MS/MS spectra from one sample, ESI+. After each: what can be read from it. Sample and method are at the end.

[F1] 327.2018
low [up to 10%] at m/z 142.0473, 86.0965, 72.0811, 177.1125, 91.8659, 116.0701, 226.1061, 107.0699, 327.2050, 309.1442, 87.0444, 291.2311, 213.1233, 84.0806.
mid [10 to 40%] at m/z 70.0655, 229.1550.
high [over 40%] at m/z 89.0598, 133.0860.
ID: Low-mass fragments fit 133.0860 C6H13O3+, 89.0598 C4H9O2+, 86.0965 C5H12N+, 72.0811 C4H10N+, 70.0655 C4H8N+. Commonly read as 133.0860 (polyethylene glycol unit), 89.0598 (polyethylene glycol unit), 70.0655 (proline immonium), though other structures fit. No confident formula. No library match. Observed at 2.3 min.

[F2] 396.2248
low [up to 10%] at m/z 83.0608 [C4H7N2+], 86.0965 [C5H12N+], 70.0655, 116.0703, 169.0795, 299.1743, 387.7202, 116.9615, 290.7565, 194.1714, 175.1903, 244.2531, 221.9521, 214.1616.
mid [10 to 40%] at m/z 281.1613 [C13H21N4O3+], 140.0819 [C6H10N3O+], 396.2248 [C18H30N5O5+ precursor].
high [over 40%] at m/z 168.0770 [C7H10N3O2+].
ID: Best ion formula, uncertain: C18H30N5O5+. This ion alone may not settle the call. (p = 0.69). Observed at 2.3 min.

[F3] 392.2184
low [up to 10%] at m/z 181.0972 [C9H13N2O2+], 183.1497 [C10H19N2O+], 166.0866 [C9H12NO2+], 211.1445 [C11H19N2O2+], 149.0233 [C8H5O3+], 91.8672, 209.0917, 280.1382, 277.1561, 127.9481.
mid [10 to 40%] at m/z 279.1339 [C14H19N2O4+], 86.0966 [C5H12N+], 116.0706 [C5H10NO2+], 136.0756 [C8H10NO+], 245.1127 [C10H17N2O5+], 120.0808 [C8H10N+], 249.1602 [C14H21N2O2+].
high [over 40%] at m/z 70.0655 [C4H8N+].
ID: Tentatively Ile-Pro-Tyr, CCC(C)C(N)C(=O)N1CCCC1C(=O)NC(Cc1ccc(O)cc1)C(=O)O or a related isomer (C20H29N3O5, [M+H]+). Class: Carboxylic acids and derivatives. (p = 0.52). Observed at 2.3 min.
Ranked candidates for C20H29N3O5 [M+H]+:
  Ile-Pro-Tyr, CCC(C)C(N)C(=O)N1CCCC1C(=O)NC(Cc1ccc(O)cc1)C(=O)O, p=0.29
  Leu-Pro-Tyr, CC(C)CC(N)C(=O)N1CCCC1C(=O)NC(Cc1ccc(O)cc1)C(=O)O, p=0.15
  none of these, p=0.56

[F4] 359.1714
low [up to 10%] at m/z 130.0655 [C9H8N+], 205.0982 [C11H13N2O2+], 127.0867 [C6H11N2O+], 86.0965 [C5H12N+], 132.0811 [C9H10N+], 183.0760 [C8H11N2O3+], 211.0699, 171.0634.
mid [10 to 40%] at m/z 173.0922 [C7H13N2O3+], 170.0604 [C11H8NO+], 159.0916 [C10H11N2+], 155.0815 [C7H11N2O2+], 359.1694 [C18H23N4O4+ precursor], 188.0704 [C11H10NO2+], 262.1186 [C13H16N3O3+ loss of C5H7NO], 342.1464.
high [over 40%] at m/z 70.0655 [C4H8N+].
ID: Tentatively NC(Cc1c[nH]c2ccccc12)C(=O)N1CCCC1C(=O)NCC(=O)O or a related isomer (C18H22N4O4, [M+H]+). Class: Carboxylic acids and derivatives. (p = 0.52). Observed at 2.4 min.
Ranked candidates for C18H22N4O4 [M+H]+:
  NC(Cc1c[nH]c2ccccc12)C(=O)N1CCCC1C(=O)NCC(=O)O, p=0.35
  none of these, p=0.65

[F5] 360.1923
low [up to 10%] at m/z 98.0601 [C5H8NO+], 126.0550 [C6H8NO2+], 116.0707 [C5H10NO2+], 120.0809 [C8H10N+], 245.1286 [C14H17N2O2+], 264.1427, 195.1131.
mid [10 to 40%] at m/z 360.1920 [C19H26N3O4+ precursor], 217.1338 [C13H17N2O+].
high [over 40%] at m/z 70.0655 [C4H8N+], 263.1393 [C14H19N2O3+ loss of C5H7NO].
ID: Tentatively Pro-Pro-Phe, O=C(O)C(Cc1ccccc1)NC(=O)C1CCCN1C(=O)C1CCCN1 or a related isomer (C19H25N3O4, [M+H]+). Class: Polypeptides. (p = 0.52). Observed at 2.4 min.
Ranked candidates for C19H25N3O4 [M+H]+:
  Pro-Pro-Phe, O=C(O)C(Cc1ccccc1)NC(=O)C1CCCN1C(=O)C1CCCN1, p=0.35
  Pro-Phe-Pro, O=C(NC(Cc1ccccc1)C(=O)N1CCCC1C(=O)O)C1CCCN1, p=0.04
  none of these, p=0.61

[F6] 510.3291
low [up to 10%] at m/z 214.1270, 197.1286, 312.1923, 169.1335.
mid [10 to 40%] at m/z 70.0655 [C4H8N+], 199.1441 [C10H19N2O2+], 116.0707 [C5H10NO2+], 171.1492 [C9H19N2O+], 72.0811 [C4H10N+].
high [over 40%] at m/z 213.1235 [C10H17N2O3+].
ID: [M+H]+ of C25H43N5O6; probably CC(C)C(N)C(=O)NC(C(=O)NC(C(=O)N1CCCC1C(=O)N1CCCC1C(=O)O)C(C)C)C(C)C or a near isomer. (p = 0.79). Observed at 2.4 min.
Ranked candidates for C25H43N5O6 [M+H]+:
  CC(C)C(N)C(=O)NC(C(=O)NC(C(=O)N1CCCC1C(=O)N1CCCC1C(=O)O)C(C)C)C(C)C, p=0.79
  none of these, p=0.21

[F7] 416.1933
low [up to 10%] at m/z 212.1034 [C9H14N3O3+], 398.1822 [C20H24N5O4+ loss of H2O], 146.0602 [C9H8NO+], 87.0555 [C3H7N2O+], 215.0824 [C12H11N2O2+], 167.0815 [C8H11N2O2+].
mid [10 to 40%] at m/z 382.1404, 302.1500 [C16H20N3O3+], 188.0708 [C11H10NO2+], 340.1302 [C18H18N3O4+ loss of C2H8N2O], 294.1236 [C17H16N3O2+], 184.1077 [C8H14N3O2+], 110.0713 [C5H8N3+], 205.0973 [C11H13N2O2+], 195.0766 [C9H11N2O3+], 159.0919 [C10H11N2+], 399.1690.
high [over 40%] at m/z 70.0655 [C4H8N+].
ID: Tentatively NC(=O)CC(N)C(=O)N1CCCC1C(=O)NC(Cc1c[nH]c2ccccc12)C(=O)O or a related isomer (C20H25N5O5, [M+H]+). Class: Carboxylic acids and derivatives. (p = 0.69). Observed at 2.4 min.
Ranked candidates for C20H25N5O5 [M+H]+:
  NC(=O)CC(N)C(=O)N1CCCC1C(=O)NC(Cc1c[nH]c2ccccc12)C(=O)O, p=0.69
  none of these, p=0.31

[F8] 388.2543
low [up to 10%] at m/z 106.0730, 87.0442, 107.0702, 283.1757, 91.8679, 296.1433.
mid [10 to 40%] at m/z 371.2284 [C16H35O9+ loss of NH3], 105.0699 [C8H9+], 177.1124 [C8H17O4+ from *CCOCCOCCOCCO].
high [over 40%] at m/z 89.0599 [C4H9O2+ from *CCOCCO], 133.0861 [C6H13O3+ from *CCOCCOCCO].
ID: Likely Octaethylene glycol, OCCOCCOCCOCCOCCOCCOCCOCCO (C16H34O9, [M+NH4]+). Class: Organooxygen compounds. (p = 0.89). Observed at 2.5 min.
Ranked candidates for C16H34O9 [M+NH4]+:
  Octaethylene glycol, OCCOCCOCCOCCOCCOCCOCCOCCO, p=0.89
  none of these, p=0.11

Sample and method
Organism: Pseudomonas psychrophila
Instrument: Q Exactive
Preparation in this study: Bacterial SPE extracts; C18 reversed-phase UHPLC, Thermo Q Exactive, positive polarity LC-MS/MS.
Method: C18 RP, positive, Q Exactive
Dose: 3 mM
Treatment: 3 mM iron added
Data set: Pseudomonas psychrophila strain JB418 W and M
Keywords: bacteria, cheese culture
MassIVE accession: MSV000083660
